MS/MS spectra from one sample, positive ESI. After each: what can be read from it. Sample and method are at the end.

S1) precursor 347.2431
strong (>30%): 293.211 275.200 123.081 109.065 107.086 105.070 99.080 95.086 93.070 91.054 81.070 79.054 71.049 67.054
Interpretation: A weak lead: FA 18:1;O4, C18H34O6, [M+H]+. Retention time: 5.0 min.
Peak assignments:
293.211 C18H29O3+ (3 H2O lost)
275.200 C18H27O2+ (H8O4 lost)
123.081 C8H11O+
109.065 C7H9O+
107.086 C8H11+
105.070 C8H9+
99.080 C6H11O+
95.086 C7H11+
93.070 C7H9+
91.054 C7H7+
81.070 C6H9+
79.054 C6H7+
71.049 C4H7O+
67.054 C5H7+

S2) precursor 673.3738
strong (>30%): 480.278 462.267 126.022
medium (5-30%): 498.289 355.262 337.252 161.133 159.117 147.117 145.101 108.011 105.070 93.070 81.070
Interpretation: Best ion formula, uncertain: C33H57N2O10S+. Likely class: Steroids and steroid derivatives. Retention time: 5.3 min.
Peak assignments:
498.289 C26H44NO6S+
480.278 C26H42NO5S+
462.267 C26H40NO4S+
355.262 C24H35O2+
161.133 C12H17+
159.117 C12H15+
147.117 C11H15+
145.101 C11H13+
126.022 C2H8NO3S+
108.011 C2H6NO2S+
105.070 C8H9+
93.070 C7H9+
81.070 C6H9+

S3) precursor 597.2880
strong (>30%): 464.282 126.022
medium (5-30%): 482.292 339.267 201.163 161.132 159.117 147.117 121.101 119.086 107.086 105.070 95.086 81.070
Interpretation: [M+NH4]+ of C26H45NO9S2; probably Taurochenodeoxycholic acid 3-sulfate, CC(CCC(=O)NCCS(=O)(=O)O)C1CCC2C3C(O)CC4CC(OS(=O)(=O)O)CCC4(C)C3CCC12C or a near isomer. Likely class: Steroids and steroid derivatives. Retention time: 5.6 min.
Peak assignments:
339.267 C24H35O+
201.163 C15H21+
161.132 C12H17+
159.117 C12H15+
147.117 C11H15+
126.022 C2H8NO3S+
121.101 C9H13+
119.086 C9H11+
107.086 C8H11+
105.070 C8H9+
95.086 C7H11+
81.070 C6H9+
Chance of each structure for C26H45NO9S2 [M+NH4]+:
Taurochenodeoxycholic acid 3-sulfate, CC(CCC(=O)NCCS(=O)(=O)O)C1CCC2C3C(O)CC4CC(OS(=O)(=O)O)CCC4(C)C3CCC12C (0.25)
Taurochenodeoxycholic acid 7-sulfate, CC(CCC(=O)NCCS(=O)(=O)O)C1CCC2C3C(OS(=O)(=O)O)CC4CC(O)CCC4(C)C3CCC12C (0.12)
taurodeoxycholic acid 3-sulfate, CC(CCC(=O)NCCS(=O)(=O)O)C1CCC2C3CCC4CC(OS(=O)(=O)O)CCC4(C)C3CC(O)C12C (0.09)
not listed (0.54)

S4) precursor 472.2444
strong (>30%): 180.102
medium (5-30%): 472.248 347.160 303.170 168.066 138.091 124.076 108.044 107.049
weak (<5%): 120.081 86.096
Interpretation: Formula candidates: C25H34N3O6+ 0.53. If right, neutral C25H33N3O6, [M+H]+. Assuming C25H34N3O6+: peaks explained: 347.160 C18H23N2O5+, 303.170 C17H23N2O3+, 180.102 C10H14NO2+, 168.066 C8H10NO3+, 138.091 C8H12NO+, 124.076 C7H10NO+, 108.044 C6H6NO+, 107.049 C7H7O+. Retention time: 5.0 min.

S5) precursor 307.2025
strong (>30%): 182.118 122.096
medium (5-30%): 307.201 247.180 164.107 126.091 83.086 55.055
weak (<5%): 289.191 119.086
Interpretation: Best ion formula, uncertain: C17H27N2O3+. Retention time: 5.4 min.
Peak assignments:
307.201 precursor
247.180 C15H23N2O+ (C2H4O2 lost)
182.118 C10H16NO2+
164.107 C10H14NO+
126.091 C7H12NO+
122.096 C8H12N+
83.086 C6H11+
55.055 C4H7+

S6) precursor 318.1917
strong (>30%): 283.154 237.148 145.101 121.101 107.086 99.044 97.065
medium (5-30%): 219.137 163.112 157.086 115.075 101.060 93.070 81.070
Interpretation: C15H28NO6+; most likely C15H24O6 as [M+NH4]+. No structure assigned. Retention time: 5.1 min.
Peak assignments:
283.154 C15H23O5+ (H2O + NH3 lost)
237.148 C14H21O3+ (CH7NO3 lost)
219.137 C14H19O2+ (CH9NO4 lost)
163.112 C11H15O+
157.086 C8H13O3+
145.101 C11H13+
121.101 C9H13+
115.075 C6H11O2+
107.086 C8H11+
101.060 C5H9O2+
99.044 C5H7O2+
97.065 C6H9O+
93.070 C7H9+
81.070 C6H9+

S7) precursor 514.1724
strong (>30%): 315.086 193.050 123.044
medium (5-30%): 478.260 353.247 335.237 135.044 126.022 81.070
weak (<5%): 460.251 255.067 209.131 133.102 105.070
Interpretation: Small ions: 123.044 C7H7O2+, 81.070 C6H9+. Retention time: 5.1 min.

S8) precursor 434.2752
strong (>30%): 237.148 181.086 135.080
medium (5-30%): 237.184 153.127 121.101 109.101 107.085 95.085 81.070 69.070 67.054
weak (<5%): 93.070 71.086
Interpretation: Best ion formula, uncertain: C21H40NO8+. The call may need more than this one scan. Retention time: 5.3 min.
Peak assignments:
237.184 C15H25O2+
237.148 C14H21O3+
181.086 C10H13O3+
153.127 C10H17O+
135.080 C9H11O+
121.101 C9H13+
109.101 C8H13+
107.085 C8H11+
95.085 C7H11+
93.070 C7H9+
81.070 C6H9+
71.086 C5H11+
69.070 C5H9+
67.054 C5H7+

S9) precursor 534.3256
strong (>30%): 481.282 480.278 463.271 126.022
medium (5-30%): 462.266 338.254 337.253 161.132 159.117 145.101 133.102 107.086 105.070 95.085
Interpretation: Best ion formula, uncertain: C30H48NO5S+. Retention time: 5.1 min.
Peak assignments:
480.278 C26H42NO5S+ (C4H6 lost)
462.266 C26H40NO4S+ (C4H8O lost)
337.253 C24H33O+
161.132 C12H17+
159.117 C12H15+
145.101 C11H13+
133.102 C10H13+
126.022 C2H8NO3S+
107.086 C8H11+
105.070 C8H9+
95.085 C7H11+

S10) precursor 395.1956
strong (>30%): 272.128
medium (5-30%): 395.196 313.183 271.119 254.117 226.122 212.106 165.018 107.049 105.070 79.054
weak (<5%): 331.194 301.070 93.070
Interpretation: Formula candidates: C23H27N2O4+ 0.09. Small ions: 107.049 C7H7O+, 105.070 C8H9+, 79.054 C6H7+. Retention time: 5.5 min.

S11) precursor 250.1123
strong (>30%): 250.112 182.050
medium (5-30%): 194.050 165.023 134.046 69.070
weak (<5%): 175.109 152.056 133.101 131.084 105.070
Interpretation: [M+H]+ of C11H15N5S; best candidate, uncertain: N-(3-methylbut-2-enyl)-2-methylsulfanyl-7H-purin-6-amine, CSc1nc(NCC=C(C)C)c2[nH]cnc2n1. Retention time: 5.5 min.
Peak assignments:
250.112 precursor
194.050 C7H8N5S+ (C4H8 lost)
182.050 C6H8N5S+ (C5H8 lost)
165.023 C6H5N4S+ (C5H11N lost)
134.046 C5H4N5+
105.070 C8H9+
69.070 C5H9+
Chance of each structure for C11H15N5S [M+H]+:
N-(3-methylbut-2-enyl)-2-methylsulfanyl-7H-purin-6-amine, CSc1nc(NCC=C(C)C)c2[nH]cnc2n1 (0.51)
not listed (0.49)

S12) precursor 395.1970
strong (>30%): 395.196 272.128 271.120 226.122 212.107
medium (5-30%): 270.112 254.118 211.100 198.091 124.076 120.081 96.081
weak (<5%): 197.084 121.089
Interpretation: Formula candidates: C23H27N2O4+ 0.88. If right, neutral C23H26N2O4, [M+H]+. Assuming C23H27N2O4+: fragment formulas: 272.128 C16H18NO3+, 270.112 C16H16NO3+, 254.118 C16H16NO2+, 226.122 C15H16NO+, 212.107 C14H14NO+, 198.091 C13H12NO+, 124.076 C7H10NO+, 120.081 C8H10N+, 96.081 C6H10N+. Retention time: 5.0 min.

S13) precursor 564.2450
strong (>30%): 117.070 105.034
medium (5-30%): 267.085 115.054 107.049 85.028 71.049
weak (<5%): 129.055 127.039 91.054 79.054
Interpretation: Tentatively CC1OC(OCC2OC(OCC=Cc3ccccc3)C(O)C(O)C2OC(=O)c2ccccc2)C(O)C(O)C1O or a related isomer (C28H34O11, [M+NH4]+). Retention time: 5.4 min.
Peak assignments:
267.085 C13H15O6+
129.055 C6H9O3+
117.070 C9H9+
115.054 C9H7+
107.049 C7H7O+
105.034 C7H5O+
91.054 C7H7+
85.028 C4H5O2+
71.049 C4H7O+
Chance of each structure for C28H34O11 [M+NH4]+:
CC1OC(OCC2OC(OCC=Cc3ccccc3)C(O)C(O)C2OC(=O)c2ccccc2)C(O)C(O)C1O (0.24)
not listed (0.76)

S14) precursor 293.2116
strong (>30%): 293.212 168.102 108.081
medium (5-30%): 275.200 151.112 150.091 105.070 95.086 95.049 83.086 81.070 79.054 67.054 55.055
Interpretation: Composition C18H29O3+; not identified further. Likely class: Fatty Acyls. Retention time: 5.2 min.
Peak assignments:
293.212 precursor
275.200 C18H27O2+ (H2O lost)
151.112 C10H15O+
105.070 C8H9+
95.086 C7H11+
95.049 C6H7O+
83.086 C6H11+
81.070 C6H9+
79.054 C6H7+
67.054 C5H7+
55.055 C4H7+

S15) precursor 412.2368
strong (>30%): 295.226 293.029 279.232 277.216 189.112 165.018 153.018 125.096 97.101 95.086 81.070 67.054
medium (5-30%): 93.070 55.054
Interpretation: C18H38NO7S+; most likely C18H34O7S as [M+NH4]+. No structure assigned. Retention time: 5.1 min.
Peak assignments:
189.112 C9H17O4+
165.018 C8H5O4+
153.018 C7H5O4+
125.096 C8H13O+
97.101 C7H13+
95.086 C7H11+
93.070 C7H9+
81.070 C6H9+
67.054 C5H7+
55.054 C4H7+

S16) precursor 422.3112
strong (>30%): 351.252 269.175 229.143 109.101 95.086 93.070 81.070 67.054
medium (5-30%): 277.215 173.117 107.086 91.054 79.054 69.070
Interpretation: Likely the lipid MG 18:1;O3 (C21H40O7, [M+NH4]+). Retention time: 5.5 min.
Peak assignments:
351.252 C21H35O4+ (H9NO3 lost)
277.215 C18H29O2+
229.143 C12H21O4+
173.117 C9H17O3+
109.101 C8H13+
107.086 C8H11+
95.086 C7H11+
93.070 C7H9+
91.054 C7H7+
81.070 C6H9+
79.054 C6H7+
69.070 C5H9+
67.054 C5H7+

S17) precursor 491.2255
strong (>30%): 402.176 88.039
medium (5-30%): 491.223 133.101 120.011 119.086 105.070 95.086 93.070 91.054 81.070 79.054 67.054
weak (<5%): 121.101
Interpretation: C22H39N2O6S2+; most likely C22H38N2O6S2 as [M+H]+. No structure assigned. Retention time: 5.4 min.
Peak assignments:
491.223 precursor
402.176 C19H32NO4S2+ (C3H7NO2 lost)
133.101 C10H13+
121.101 C9H13+
120.011 C3H6NO2S+
119.086 C9H11+
105.070 C8H9+
95.086 C7H11+
93.070 C7H9+
91.054 C7H7+
88.039 C3H6NO2+
81.070 C6H9+
79.054 C6H7+
67.054 C5H7+

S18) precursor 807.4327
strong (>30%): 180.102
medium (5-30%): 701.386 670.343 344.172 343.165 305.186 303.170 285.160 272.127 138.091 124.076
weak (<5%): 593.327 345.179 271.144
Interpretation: Small ions: 138.091 C8H12NO+, 124.076 C7H10NO+. Retention time: 5.4 min.

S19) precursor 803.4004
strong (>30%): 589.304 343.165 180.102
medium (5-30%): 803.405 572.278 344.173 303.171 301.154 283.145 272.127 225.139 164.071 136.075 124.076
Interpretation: Small ions: 136.075 C8H10NO+, 124.076 C7H10NO+. Retention time: 5.5 min.

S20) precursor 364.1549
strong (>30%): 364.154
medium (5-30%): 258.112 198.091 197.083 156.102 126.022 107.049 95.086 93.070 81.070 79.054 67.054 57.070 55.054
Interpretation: Formula candidates: C22H22NO4+ 0.90. Assuming C22H22NO4+: peaks explained: 258.112 C15H16NO3+, 198.091 C13H12NO+, 156.102 C8H14NO2+, 107.049 C7H7O+, 95.086 C7H11+, 93.070 C7H9+, 81.070 C6H9+, 79.054 C6H7+, 67.054 C5H7+, 57.070 C4H9+, 55.054 C4H7+. Retention time: 5.2 min.

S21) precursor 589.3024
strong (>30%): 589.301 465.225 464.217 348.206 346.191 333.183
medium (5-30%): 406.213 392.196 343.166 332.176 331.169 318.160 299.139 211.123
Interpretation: C33H41N4O6+; most likely C33H40N4O6 as [M+H]+. No structure assigned. Retention time: 5.5 min.
Peak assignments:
589.301 precursor
464.217 C26H30N3O5+
406.213 C24H28N3O3+
392.196 C23H26N3O3+
348.206 C22H26N3O+
346.191 C22H24N3O+
343.166 C19H23N2O4+
333.183 C21H23N3O+•
332.176 C21H22N3O+
331.169 C23H23O2+
318.160 C20H20N3O+
299.139 C17H19N2O3+
211.123 C14H15N2+
Chance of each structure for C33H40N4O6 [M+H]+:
CC=C1C(=CC2=NC(=Cc3[nH]c(CC4NC(=O)C(CC)=C4C)c(C)c3CCC(=O)O)C(CCC(=O)O)=C2C)NC(=O)C1C (in silico) (0.10)
not listed (0.90)

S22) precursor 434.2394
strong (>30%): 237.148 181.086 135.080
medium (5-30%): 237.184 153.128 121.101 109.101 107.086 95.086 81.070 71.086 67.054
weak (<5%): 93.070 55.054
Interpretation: Best ion formula, uncertain: C20H36NO9+. Retention time: 5.3 min.
Peak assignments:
237.184 C15H25O2+
237.148 C14H21O3+
181.086 C10H13O3+
153.128 C10H17O+
135.080 C9H11O+
121.101 C9H13+
109.101 C8H13+
107.086 C8H11+
95.086 C7H11+
93.070 C7H9+
81.070 C6H9+
71.086 C5H11+
67.054 C5H7+
55.054 C4H7+

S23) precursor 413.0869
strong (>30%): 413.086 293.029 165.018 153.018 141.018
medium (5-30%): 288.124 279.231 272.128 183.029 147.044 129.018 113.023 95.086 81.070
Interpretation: C21H17O9+; most likely C21H16O9 as [M+H]+. No structure assigned. Retention time: 5.1 min.
Peak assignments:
413.086 precursor
293.029 C13H9O8+
183.029 C8H7O5+
165.018 C8H5O4+
153.018 C7H5O4+
147.044 C9H7O2+
141.018 C6H5O4+
129.018 C5H5O4+
113.023 C5H5O3+
81.070 C6H9+

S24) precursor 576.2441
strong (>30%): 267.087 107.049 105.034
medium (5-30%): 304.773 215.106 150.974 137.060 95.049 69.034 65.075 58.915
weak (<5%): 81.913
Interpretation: Best ion formula, uncertain: C29H38NO11+. Retention time: 5.3 min.
Peak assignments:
267.087 C13H15O6+
215.106 C14H15O2+
137.060 C8H9O2+
107.049 C7H7O+
105.034 C7H5O+
95.049 C6H7O+
69.034 C4H5O+

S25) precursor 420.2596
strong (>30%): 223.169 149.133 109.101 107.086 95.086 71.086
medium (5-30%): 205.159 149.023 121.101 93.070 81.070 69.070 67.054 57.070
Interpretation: Best ion formula, uncertain: C20H38NO8+. Retention time: 5.1 min.
Peak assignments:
223.169 C14H23O2+
205.159 C14H21O+
149.133 C11H17+
149.023 C8H5O3+
121.101 C9H13+
109.101 C8H13+
107.086 C8H11+
95.086 C7H11+
93.070 C7H9+
81.070 C6H9+
71.086 C5H11+
69.070 C5H9+
67.054 C5H7+
57.070 C4H9+

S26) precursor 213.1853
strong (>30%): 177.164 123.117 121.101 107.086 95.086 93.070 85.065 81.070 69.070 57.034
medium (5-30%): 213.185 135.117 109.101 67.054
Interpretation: C13H25O2+; most likely C13H24O2 as [M+H]+. No structure assigned. Retention time: 5.1 min.
Peak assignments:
213.185 precursor
177.164 C13H21+ (2 H2O lost)
135.117 C10H15+ (C3H10O2 lost)
123.117 C9H15+ (C4H10O2 lost)
109.101 C8H13+
107.086 C8H11+
95.086 C7H11+
93.070 C7H9+
85.065 C5H9O+
81.070 C6H9+
69.070 C5H9+
67.054 C5H7+
57.034 C3H5O+

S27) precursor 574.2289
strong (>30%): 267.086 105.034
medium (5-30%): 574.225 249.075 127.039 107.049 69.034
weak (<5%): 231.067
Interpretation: C29H36NO11+; most likely C29H32O11 as [M+NH4]+. No structure assigned. Retention time: 5.4 min.
Peak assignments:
574.225 precursor
267.086 C13H15O6+
249.075 C13H13O5+
127.039 C6H7O3+
107.049 C7H7O+
105.034 C7H5O+
69.034 C4H5O+

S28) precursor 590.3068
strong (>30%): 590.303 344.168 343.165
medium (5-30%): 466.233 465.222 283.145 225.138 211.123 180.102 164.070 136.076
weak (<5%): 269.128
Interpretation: [M+H]+ of C33H40N4O6; best candidate, uncertain: C=CC1=C(C)C(CC2=NC(=Cc3[nH]c(CC4NC(=O)C(C)=C4CC)c(C)c3CCC(=O)O)C(CCC(=O)O)=C2C)NC1=O. Likely class: Tetrapyrroles and derivatives. What was isolated is the M+1 isotope of that ion. Retention time: 5.0 min.

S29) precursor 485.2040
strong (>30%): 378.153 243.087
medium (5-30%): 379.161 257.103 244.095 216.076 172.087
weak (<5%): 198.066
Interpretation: Formula candidates: C24H29N4O7+ 0.12. Small ions: 172.087 C10H10N3+. Retention time: 5.1 min.

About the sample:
Organism: Mus musculus
Mass spectrometer: Q Exactive
Run details: extract: methanol-water (4:1); health: healthy; treatment: normal chow diet (control); method: C18 reverse phase, positive ESI, Q Exactive; material: feces; time: day 61
Project: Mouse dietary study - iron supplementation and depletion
Keywords: Dietary study, iron, metals
